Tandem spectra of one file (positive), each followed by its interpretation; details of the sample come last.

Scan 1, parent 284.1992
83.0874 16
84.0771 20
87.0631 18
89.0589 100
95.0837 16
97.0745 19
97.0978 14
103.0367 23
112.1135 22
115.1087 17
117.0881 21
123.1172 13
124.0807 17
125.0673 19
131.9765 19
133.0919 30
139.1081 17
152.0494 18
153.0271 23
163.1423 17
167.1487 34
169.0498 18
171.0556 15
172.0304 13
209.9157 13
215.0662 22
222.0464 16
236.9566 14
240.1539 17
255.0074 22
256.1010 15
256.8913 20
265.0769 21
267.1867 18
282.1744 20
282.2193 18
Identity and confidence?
No annotation. RT 1.3 min.

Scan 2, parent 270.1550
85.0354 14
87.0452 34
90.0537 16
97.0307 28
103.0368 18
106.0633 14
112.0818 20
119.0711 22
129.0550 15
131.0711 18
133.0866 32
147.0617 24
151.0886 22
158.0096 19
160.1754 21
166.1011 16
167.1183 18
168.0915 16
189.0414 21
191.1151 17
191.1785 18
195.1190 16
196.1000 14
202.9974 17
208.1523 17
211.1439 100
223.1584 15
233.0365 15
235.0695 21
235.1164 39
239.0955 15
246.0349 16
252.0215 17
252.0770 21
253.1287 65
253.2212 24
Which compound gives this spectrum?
Losses from the precursor: NH3 to 253.1287, H2O + NH3 to 235.1164. RT 1.3 min.

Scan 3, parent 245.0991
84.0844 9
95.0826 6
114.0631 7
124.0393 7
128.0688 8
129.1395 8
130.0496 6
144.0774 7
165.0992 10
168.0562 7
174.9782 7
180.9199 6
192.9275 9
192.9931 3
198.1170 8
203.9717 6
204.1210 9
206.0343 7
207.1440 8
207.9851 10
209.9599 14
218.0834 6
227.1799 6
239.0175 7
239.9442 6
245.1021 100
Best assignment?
Small ions: 124.0393 C6H6NO2+. RT 1.6 min.

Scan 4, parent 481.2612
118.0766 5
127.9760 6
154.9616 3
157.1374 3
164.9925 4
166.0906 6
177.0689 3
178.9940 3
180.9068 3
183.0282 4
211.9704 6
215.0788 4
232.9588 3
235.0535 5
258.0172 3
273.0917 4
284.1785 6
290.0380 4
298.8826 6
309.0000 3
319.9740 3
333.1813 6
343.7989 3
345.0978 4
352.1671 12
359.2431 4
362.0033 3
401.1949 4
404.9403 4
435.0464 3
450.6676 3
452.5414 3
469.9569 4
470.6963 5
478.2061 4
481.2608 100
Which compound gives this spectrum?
Best ion formula, uncertain: C20H42NaO11+. Another ion of the same compound would help confirm this. RT 2.0 min.

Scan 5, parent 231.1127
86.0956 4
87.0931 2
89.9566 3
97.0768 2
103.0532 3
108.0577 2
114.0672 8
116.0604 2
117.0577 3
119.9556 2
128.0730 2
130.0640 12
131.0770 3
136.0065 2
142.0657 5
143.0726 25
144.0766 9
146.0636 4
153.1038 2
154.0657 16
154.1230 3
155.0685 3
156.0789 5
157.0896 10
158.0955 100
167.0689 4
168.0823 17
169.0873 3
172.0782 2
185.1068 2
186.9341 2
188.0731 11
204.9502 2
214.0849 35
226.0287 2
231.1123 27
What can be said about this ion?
[M+H]+ of C13H14N2O2; best candidate, uncertain: Tetrahydroharman-3-carboxylic acid, CC1NC(C(=O)O)Cc2c1[nH]c1ccccc21. Class: Harmala alkaloids. A better scan would help confirm this. RT 2.2 min.
Peaks:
- 130.0640 = C9H8N+
- 143.0726 = C10H9N+•
- 158.0955 = C11H12N+
- 214.0849 = C13H12NO2+
- 231.1123 = C13H15N2O2+ precursor
Structure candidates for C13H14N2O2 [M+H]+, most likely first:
- Tetrahydroharman-3-carboxylic acid, CC1NC(C(=O)O)Cc2c1[nH]c1ccccc21 (0.70)
- not listed (0.30)

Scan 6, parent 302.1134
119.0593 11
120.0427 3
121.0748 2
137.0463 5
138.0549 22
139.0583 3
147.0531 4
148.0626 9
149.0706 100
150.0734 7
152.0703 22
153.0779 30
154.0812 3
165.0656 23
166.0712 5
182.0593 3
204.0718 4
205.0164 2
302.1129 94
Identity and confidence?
[M+H]+ of C15H15N3O4; best candidate, uncertain: Cc1ncc(CO)c(C=NNc2ccc(C(=O)O)cc2)c1O. RT 2.6 min.
Peaks:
- 119.0593 = C7H7N2+
- 138.0549 = C7H8NO2+
- 149.0706 = C8H9N2O+
- 152.0703 = C8H10NO2+
- 153.0779 = C8H11NO2+•
- 165.0656 = C8H9N2O2+
- 302.1129 = C15H16N3O4+ precursor
Structure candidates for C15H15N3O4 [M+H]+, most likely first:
- Cc1ncc(CO)c(C=NNc2ccc(C(=O)O)cc2)c1O (0.53)
- Cc1ncc(CO)c(C=NN=Cc2ccc(O)c(O)c2)c1O (0.06)
- Cc1ncc(CO)c(C=NNC(=O)c2ccc(O)cc2)c1O (0.04)
- Cc1ncc(CO)c(C=NNc2cccc(C(=O)O)c2)c1O (0.03)
- not listed (0.34)

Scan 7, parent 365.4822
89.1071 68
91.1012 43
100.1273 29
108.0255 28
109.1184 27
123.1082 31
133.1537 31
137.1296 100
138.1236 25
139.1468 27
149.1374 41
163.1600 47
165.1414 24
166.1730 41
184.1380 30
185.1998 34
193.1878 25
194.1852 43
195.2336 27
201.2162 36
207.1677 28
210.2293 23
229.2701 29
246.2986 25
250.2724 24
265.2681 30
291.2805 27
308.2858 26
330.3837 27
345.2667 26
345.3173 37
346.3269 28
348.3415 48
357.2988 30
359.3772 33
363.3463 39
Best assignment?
Small ions: 89.1071 C4H13N2+. RT 2.8 min.

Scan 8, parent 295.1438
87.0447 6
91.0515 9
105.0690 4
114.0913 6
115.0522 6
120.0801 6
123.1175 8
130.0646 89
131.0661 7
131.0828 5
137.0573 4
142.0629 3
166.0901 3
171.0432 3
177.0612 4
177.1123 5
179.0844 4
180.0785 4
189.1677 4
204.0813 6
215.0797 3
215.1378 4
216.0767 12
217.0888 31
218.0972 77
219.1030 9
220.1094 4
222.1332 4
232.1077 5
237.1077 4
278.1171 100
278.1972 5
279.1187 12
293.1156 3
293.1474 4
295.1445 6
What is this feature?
Losses from the precursor: NH3 to 278.1171. Small ions: 130.0646 C9H8N+, 120.0801 C8H10N+, 114.0913 C6H12NO+. Commonly read as 130.0646 (indole methylene), though other structures fit. RT 2.8 min.

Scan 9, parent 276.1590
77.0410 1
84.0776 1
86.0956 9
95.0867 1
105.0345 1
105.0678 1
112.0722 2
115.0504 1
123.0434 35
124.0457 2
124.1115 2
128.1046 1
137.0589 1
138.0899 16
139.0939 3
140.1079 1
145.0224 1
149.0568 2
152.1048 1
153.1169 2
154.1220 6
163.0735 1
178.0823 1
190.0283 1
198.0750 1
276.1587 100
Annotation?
Small ions: 154.1220 C9H16NO+, 123.0434 C7H7O2+, 86.0956 C5H12N+. Commonly read as 86.0956 (leucine or isoleucine immonium), though other structures fit. RT 3.0 min.

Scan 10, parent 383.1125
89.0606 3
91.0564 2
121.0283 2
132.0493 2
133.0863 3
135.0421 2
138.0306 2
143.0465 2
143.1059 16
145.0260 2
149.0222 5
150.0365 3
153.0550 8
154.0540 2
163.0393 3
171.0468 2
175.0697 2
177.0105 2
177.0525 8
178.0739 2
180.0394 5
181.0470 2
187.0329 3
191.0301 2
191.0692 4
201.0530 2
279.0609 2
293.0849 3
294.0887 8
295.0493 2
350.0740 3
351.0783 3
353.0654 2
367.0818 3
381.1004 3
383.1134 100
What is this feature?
Small ions: 143.1059 C8H15O2+. RT 3.1 min.

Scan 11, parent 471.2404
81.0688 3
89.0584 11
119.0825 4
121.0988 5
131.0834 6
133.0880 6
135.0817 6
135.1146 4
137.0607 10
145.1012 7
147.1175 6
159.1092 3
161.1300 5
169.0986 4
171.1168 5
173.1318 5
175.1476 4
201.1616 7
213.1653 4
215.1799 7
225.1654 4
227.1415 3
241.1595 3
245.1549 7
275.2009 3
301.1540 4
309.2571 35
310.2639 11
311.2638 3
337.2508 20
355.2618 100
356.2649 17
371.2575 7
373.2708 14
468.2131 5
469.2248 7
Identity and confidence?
Likely formula C24H38O7S ([M+H]+, ion C24H39O7S+). Much of the strong signal is not assigned to this ion. RT 3.2 min.

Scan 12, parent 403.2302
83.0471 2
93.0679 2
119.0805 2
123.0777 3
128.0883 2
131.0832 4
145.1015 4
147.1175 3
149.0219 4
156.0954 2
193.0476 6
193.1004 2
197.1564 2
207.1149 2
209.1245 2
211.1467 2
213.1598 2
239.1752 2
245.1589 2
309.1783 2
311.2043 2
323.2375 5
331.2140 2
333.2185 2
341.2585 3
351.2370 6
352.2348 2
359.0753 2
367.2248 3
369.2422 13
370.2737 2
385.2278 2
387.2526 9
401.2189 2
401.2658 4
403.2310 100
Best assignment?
Losses from the precursor: H2S to 369.2422. Small ions: 119.0805 C4H11N2O2+. RT 3.2 min.

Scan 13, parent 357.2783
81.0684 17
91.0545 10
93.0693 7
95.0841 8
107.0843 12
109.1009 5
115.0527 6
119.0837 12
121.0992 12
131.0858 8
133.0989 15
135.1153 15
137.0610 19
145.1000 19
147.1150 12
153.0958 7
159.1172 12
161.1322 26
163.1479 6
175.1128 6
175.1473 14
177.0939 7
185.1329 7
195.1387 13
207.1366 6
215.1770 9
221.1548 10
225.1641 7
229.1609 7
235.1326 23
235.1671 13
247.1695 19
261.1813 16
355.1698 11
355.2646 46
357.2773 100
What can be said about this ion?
Composition C24H37O2+; not identified further. RT 3.2 min.

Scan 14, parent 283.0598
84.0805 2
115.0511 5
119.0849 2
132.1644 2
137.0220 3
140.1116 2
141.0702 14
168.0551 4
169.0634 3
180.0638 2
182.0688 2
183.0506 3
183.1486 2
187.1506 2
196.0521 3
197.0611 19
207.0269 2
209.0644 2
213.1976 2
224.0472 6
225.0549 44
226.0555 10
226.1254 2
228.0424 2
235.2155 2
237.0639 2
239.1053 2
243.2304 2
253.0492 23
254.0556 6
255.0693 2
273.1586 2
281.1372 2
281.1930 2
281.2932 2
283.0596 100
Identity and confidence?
Composition C16H11O5+; not identified further. RT 3.2 min.

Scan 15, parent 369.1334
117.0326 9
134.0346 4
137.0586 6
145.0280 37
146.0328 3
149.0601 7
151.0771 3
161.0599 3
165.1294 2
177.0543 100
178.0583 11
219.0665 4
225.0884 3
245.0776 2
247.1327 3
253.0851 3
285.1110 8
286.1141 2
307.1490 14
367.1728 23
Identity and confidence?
[M+H]+ of C21H20O6, probably curcumin, COc1cc(C=CC(=O)CC(=O)C=Cc2ccc(O)c(OC)c2)ccc1O. Class: Diarylheptanoids. RT 3.3 min.
Peaks:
- 117.0326 = C8H5O+
- 137.0586 = C8H9O2+
- 145.0280 = C9H5O2+
- 149.0601 = C9H9O2+ from *C=Cc1ccc(O)c(OC)c1
- 177.0543 = C10H9O3+ feruloyl acylium
- 285.1110 = C17H17O4+
Structure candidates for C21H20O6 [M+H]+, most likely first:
- curcumin, COc1cc(C=CC(=O)CC(=O)C=Cc2ccc(O)c(OC)c2)ccc1O (0.82)
- COc1ccc(C=CC(=O)CC(=O)C=Cc2cccc(O)c2OC)cc1O (0.03)
- not listed (0.15)

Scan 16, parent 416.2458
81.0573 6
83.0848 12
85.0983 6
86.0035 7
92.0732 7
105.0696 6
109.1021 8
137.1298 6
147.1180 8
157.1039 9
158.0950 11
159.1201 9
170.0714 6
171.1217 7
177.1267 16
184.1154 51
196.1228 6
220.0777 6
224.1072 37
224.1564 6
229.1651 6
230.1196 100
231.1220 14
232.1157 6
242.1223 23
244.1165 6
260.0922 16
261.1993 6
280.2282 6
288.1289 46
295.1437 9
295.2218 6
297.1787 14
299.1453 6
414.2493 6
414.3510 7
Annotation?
Small ions: 105.0696 C8H9+, 83.0848 C6H11+. RT 3.4 min.

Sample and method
Sample origin: Homo sapiens
Mass spectrometer: maXis
Preparation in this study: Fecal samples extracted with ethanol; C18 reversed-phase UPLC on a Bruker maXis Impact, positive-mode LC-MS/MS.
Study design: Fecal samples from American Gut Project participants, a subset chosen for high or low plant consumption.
Extract: ethanol
Method: C18 RP-UPLC, Bruker maXis Impact, positive mode
Material: feces
Project: AGP high/low plant consumption subset
